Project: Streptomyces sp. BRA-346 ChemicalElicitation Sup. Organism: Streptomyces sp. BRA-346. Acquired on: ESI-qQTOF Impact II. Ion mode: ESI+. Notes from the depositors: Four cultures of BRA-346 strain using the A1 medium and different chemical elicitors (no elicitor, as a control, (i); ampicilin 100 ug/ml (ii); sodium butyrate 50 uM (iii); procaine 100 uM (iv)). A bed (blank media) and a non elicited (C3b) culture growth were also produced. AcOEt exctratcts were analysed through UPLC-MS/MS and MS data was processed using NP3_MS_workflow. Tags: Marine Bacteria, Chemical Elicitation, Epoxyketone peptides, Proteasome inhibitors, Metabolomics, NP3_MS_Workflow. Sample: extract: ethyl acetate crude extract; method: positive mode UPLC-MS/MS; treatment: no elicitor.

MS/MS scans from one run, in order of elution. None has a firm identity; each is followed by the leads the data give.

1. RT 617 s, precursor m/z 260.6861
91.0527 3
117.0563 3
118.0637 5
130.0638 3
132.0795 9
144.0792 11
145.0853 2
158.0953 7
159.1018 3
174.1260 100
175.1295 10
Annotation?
Unassigned.

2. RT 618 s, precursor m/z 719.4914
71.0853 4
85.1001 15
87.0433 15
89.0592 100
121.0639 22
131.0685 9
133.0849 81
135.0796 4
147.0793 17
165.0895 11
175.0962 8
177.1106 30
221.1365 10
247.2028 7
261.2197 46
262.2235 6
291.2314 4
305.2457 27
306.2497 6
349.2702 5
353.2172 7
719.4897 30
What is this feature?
Tentative composition C38H71O12+. Confidence 0.83.
Peaks: 71.0853 C5H11+ | 85.1001 C6H13+ | 87.0433 C4H7O2+ | 89.0592 C4H9O2+ | 121.0639 C8H9O+ | 133.0849 C6H13O3+ | 135.0796 C9H11O+ | 147.0793 C10H11O+ | 165.0895 C10H13O2+ | 175.0962 C8H15O4+ | 177.1106 C8H17O4+ | 221.1365 C10H21O5+ | 261.2197 C18H29O+ | 291.2314 C19H31O2+ | 305.2457 C20H33O2+ | 349.2702 C22H37O3+ | 353.2172 C16H33O8+ | 719.4897 C38H71O12+ (precursor)

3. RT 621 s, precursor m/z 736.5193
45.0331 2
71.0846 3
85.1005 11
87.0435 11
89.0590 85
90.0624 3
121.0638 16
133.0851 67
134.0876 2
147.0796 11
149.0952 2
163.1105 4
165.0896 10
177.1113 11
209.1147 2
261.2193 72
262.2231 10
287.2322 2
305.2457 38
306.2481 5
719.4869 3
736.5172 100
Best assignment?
Likely formula C38H70O12 ([M+NH4]+, ion C38H74NO12+). Confidence 0.82.
Ranked candidates for C38H70O12 [M+NH4]+: CCCCCCCCCCc1ccc(OCCOCCOCCOCCOCCOCCOCCOCCOCCOCCOCCO)cc1 (in silico), p=0.12 | not listed, p=0.88
Peaks: 85.1005 C6H13+ | 87.0435 C4H7O2+ | 89.0590 C4H9O2+ | 121.0638 C8H9O+ | 133.0851 C6H13O3+ | 147.0796 C10H11O+ | 163.1105 C11H15O+ | 165.0896 C10H13O2+ | 177.1113 C8H17O4+ | 261.2193 C18H29O+ | 305.2457 C20H33O2+ | 736.5172 C38H74NO12+ (precursor)

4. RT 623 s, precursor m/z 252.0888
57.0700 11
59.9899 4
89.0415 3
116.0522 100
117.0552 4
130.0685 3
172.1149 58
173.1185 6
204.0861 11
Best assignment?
Candidate ion formulas, none certain: C9H18NO5S+ (76% of fragment height). If right, neutral C9H17NO5S, [M+H]+. Assuming C9H18NO5S+: peaks explained: 204.0861 C8H14NO5+, 116.0522 C5H10NS+, 59.9899 CH2NS+, 57.0700 C4H9+. Neutral losses: CH4S to 204.0861.

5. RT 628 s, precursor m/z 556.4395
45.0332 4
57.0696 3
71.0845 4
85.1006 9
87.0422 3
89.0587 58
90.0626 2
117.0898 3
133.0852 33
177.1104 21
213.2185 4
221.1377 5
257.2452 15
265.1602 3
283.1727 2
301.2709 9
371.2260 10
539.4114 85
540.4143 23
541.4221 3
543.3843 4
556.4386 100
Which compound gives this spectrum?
Tentatively Octaethylene glycol monododecyl ether, CCCCCCCCCCCCOCCOCCOCCOCCOCCOCCOCCOCCO or a related isomer (C28H58O9, [M+NH4]+). Confidence 0.63.
Ranked candidates for C28H58O9 [M+NH4]+: Octaethylene glycol monododecyl ether, CCCCCCCCCCCCOCCOCCOCCOCCOCCOCCOCCOCCO, p=0.63 | not listed, p=0.37
Peaks: 45.0332 C2H5O+ | 71.0845 C5H11+ | 85.1006 C6H13+ | 89.0587 C4H9O2+ | 133.0852 C6H13O3+ | 177.1104 C8H17O4+ | 221.1377 C10H21O5+ | 257.2452 C16H33O2+ | 301.2709 C18H37O3+ | 371.2260 C16H35O9+ | 539.4114 C28H59O9+ (NH3 lost) | 556.4386 C28H62NO9+ (precursor)

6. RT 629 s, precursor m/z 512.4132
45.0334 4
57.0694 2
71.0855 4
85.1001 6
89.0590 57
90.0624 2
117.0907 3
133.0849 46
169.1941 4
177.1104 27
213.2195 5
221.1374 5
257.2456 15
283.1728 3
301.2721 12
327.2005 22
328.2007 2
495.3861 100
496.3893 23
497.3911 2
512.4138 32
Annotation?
Tentatively Dodecylheptaglycol, CCCCCCCCCCCCOCCOCCOCCOCCOCCOCCOCCO or a related isomer (C26H54O8, [M+NH4]+). Confidence 0.69.
Ranked candidates for C26H54O8 [M+NH4]+: Dodecylheptaglycol, CCCCCCCCCCCCOCCOCCOCCOCCOCCOCCOCCO, p=0.69 | not listed, p=0.31
Peaks: 85.1001 C6H13+ | 89.0590 C4H9O2+ | 133.0849 C6H13O3+ | 177.1104 C8H17O4+ | 213.2195 C14H29O+ | 221.1374 C10H21O5+ | 257.2456 C16H33O2+ | 327.2005 C14H31O8+ | 495.3861 C26H55O8+ (NH3 lost) | 512.4138 C26H58NO8+ (precursor)

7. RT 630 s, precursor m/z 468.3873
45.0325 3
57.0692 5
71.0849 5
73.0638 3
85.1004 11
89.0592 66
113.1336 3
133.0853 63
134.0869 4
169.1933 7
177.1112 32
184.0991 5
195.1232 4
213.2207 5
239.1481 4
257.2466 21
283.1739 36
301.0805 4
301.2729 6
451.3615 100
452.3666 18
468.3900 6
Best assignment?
Tentatively Hexaethylene glycol monododecyl ether, CCCCCCCCCCCCOCCOCCOCCOCCOCCOCCO or a related isomer (C24H50O7, [M+NH4]+). Class: Organooxygen compounds. Confidence 0.70.
Ranked candidates for C24H50O7 [M+NH4]+: Hexaethylene glycol monododecyl ether, CCCCCCCCCCCCOCCOCCOCCOCCOCCOCCO, p=0.70 | not listed, p=0.30
Peaks: 57.0692 C4H9+ | 71.0849 C5H11+ | 85.1004 C6H13+ | 213.2207 C14H29O+ | 257.2466 C16H33O2+ | 283.1739 C12H27O7+ | 451.3615 C24H51O7+ (NH3 lost) | 468.3900 C24H54NO7+ (precursor)

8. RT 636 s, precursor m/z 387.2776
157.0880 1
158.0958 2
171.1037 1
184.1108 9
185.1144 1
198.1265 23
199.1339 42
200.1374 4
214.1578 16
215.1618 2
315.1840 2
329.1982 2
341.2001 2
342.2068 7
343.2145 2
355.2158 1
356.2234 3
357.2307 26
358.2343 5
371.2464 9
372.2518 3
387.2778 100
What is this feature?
Candidate ion formulas, none certain: C27H35N2+ (80% of fragment height). Assuming C27H35N2+: fragment formulas: 371.2464 C26H31N2+, 357.2307 C25H29N2+, 343.2145 C24H27N2+, 329.1982 C23H25N2+, 315.1840 C22H23N2+, 214.1578 C15H20N+, 198.1265 C14H16N+, 184.1108 C13H14N+.
